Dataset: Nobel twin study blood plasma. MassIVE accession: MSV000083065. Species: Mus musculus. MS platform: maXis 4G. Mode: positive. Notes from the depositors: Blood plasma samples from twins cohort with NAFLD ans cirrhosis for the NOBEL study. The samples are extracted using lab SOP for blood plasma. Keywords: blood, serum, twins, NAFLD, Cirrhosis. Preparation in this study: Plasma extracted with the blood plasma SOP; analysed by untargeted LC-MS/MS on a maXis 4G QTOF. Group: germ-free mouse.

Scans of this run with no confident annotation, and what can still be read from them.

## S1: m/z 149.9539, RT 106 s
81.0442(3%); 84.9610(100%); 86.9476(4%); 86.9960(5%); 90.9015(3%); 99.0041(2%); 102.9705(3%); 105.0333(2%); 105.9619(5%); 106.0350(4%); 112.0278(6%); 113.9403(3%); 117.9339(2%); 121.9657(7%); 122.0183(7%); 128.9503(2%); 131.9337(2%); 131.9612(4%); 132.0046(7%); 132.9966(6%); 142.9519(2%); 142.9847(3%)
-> Reads as inorganic or metal-containing ion. Estimated probability 0.80.

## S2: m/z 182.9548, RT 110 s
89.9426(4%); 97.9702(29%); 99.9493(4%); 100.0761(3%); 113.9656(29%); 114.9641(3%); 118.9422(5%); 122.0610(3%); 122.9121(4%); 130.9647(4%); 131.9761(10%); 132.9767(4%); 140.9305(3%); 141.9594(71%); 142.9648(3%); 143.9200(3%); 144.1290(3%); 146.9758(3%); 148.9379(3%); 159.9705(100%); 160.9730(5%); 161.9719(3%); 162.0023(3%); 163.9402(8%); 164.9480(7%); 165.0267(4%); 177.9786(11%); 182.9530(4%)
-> Reads as inorganic or metal-containing ion. Estimated probability 0.80.

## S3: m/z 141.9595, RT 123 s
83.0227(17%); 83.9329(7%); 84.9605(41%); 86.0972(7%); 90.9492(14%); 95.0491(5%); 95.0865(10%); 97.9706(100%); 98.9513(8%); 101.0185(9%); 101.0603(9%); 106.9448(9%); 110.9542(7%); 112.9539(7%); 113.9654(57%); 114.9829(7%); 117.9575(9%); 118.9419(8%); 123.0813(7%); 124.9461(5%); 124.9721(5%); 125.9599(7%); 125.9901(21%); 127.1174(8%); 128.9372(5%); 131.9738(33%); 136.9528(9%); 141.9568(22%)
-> Reads as inorganic or metal-containing ion. Estimated probability 0.65.

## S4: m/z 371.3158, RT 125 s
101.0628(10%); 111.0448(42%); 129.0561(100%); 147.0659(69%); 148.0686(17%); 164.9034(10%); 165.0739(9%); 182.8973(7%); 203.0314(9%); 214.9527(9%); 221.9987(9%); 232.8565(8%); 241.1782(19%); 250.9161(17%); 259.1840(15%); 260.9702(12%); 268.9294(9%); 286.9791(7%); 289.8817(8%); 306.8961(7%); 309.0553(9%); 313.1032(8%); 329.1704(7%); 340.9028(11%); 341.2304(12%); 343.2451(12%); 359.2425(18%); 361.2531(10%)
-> Composition C22H43O4+; not identified further. Some main peaks are unassigned, so the spectrum may be mixed.

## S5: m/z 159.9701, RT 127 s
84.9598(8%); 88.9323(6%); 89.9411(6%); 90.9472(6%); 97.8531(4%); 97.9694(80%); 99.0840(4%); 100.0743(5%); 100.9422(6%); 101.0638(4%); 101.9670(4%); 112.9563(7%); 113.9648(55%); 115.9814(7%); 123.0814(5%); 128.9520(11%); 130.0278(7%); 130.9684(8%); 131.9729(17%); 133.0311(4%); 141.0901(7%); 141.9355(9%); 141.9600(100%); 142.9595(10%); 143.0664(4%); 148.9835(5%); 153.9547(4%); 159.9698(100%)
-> Reads as inorganic or metal-containing ion. Estimated probability 0.80.

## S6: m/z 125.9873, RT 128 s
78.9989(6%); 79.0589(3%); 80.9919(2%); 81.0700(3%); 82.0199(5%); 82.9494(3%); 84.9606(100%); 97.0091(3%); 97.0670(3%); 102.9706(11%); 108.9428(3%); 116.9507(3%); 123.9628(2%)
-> Reads as iron adduct ion (FeC3H6N2+). This scan alone may not settle the call. Estimated probability 0.94.

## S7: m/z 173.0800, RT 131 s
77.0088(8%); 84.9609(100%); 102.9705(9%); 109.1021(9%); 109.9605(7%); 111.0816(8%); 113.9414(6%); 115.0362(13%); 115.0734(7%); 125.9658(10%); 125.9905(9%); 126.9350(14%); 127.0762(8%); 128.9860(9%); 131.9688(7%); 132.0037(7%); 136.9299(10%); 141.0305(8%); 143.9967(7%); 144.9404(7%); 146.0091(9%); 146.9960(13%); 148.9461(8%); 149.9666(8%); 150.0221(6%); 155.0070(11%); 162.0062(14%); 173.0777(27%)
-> Reads as inorganic or metal-containing ion. This scan alone may not settle the call. Estimated probability 0.77.

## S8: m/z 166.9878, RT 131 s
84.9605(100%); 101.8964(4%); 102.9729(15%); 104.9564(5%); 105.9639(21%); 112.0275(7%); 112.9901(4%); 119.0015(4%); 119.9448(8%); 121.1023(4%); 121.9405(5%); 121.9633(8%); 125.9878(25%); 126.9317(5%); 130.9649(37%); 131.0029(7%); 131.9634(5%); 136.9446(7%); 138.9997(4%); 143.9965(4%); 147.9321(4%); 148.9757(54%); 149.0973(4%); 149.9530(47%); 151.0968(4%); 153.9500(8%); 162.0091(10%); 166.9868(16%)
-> Reads as inorganic or metal-containing ion. Estimated probability 0.65.

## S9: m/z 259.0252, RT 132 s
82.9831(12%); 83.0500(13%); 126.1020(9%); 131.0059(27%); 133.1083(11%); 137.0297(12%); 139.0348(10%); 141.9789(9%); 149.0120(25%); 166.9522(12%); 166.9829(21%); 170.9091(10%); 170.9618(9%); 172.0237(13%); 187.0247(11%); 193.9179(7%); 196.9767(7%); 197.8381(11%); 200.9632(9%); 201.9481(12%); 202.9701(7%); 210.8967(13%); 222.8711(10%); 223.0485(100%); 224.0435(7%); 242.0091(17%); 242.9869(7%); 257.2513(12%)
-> Precursor loses HCl to 223.0485. No confident formula. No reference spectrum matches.

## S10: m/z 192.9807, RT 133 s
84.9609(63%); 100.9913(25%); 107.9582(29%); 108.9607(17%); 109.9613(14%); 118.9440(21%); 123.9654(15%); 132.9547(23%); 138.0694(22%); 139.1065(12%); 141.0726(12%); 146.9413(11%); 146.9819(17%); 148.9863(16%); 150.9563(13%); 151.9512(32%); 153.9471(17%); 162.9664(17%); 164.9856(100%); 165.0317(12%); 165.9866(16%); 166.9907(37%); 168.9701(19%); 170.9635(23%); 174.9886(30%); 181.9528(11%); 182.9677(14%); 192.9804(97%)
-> Reads as inorganic or metal-containing ion. Estimated probability 0.65.

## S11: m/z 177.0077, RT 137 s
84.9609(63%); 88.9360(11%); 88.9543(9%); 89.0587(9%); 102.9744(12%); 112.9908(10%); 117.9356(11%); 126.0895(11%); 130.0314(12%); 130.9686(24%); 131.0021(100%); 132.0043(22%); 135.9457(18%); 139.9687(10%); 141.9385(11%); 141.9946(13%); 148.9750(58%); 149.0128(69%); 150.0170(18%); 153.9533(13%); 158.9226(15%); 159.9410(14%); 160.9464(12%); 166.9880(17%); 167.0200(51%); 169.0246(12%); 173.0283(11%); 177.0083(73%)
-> Reads as iron adduct ion (FeC4H11NO3+). This scan alone may not settle the call. Estimated probability 0.78.

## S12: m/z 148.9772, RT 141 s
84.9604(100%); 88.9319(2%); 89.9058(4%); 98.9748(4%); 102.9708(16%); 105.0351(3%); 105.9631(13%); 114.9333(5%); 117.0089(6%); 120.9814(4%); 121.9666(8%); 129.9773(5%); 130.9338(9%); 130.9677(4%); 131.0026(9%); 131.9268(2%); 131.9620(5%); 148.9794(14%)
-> Reads as iron adduct ion (FeC2H7NO3+). Estimated probability 0.96.

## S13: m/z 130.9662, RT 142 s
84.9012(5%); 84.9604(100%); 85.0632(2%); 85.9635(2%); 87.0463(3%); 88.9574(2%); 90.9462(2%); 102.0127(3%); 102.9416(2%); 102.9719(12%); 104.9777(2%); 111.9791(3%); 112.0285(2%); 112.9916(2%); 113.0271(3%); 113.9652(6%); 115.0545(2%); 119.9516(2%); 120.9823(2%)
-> Reads as inorganic or metal-containing ion. This scan alone may not settle the call. Estimated probability 0.77.

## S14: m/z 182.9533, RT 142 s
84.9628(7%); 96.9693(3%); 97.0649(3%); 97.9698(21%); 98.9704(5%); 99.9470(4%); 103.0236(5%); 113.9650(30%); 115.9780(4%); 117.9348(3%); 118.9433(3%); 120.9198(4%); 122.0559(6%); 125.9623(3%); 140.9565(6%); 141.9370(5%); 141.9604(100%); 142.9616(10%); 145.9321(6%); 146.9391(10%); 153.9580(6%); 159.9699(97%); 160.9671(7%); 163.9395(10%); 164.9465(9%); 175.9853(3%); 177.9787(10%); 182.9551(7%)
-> Reads as inorganic or metal-containing ion. Estimated probability 0.80.

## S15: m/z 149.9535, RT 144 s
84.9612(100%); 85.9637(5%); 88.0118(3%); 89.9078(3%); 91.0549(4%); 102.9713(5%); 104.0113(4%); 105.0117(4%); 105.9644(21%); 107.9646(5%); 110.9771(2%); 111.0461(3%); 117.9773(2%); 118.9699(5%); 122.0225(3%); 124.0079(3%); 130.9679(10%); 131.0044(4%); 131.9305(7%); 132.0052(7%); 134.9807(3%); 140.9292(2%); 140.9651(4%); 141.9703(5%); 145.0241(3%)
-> Reads as inorganic or metal-containing ion. Estimated probability 0.80.
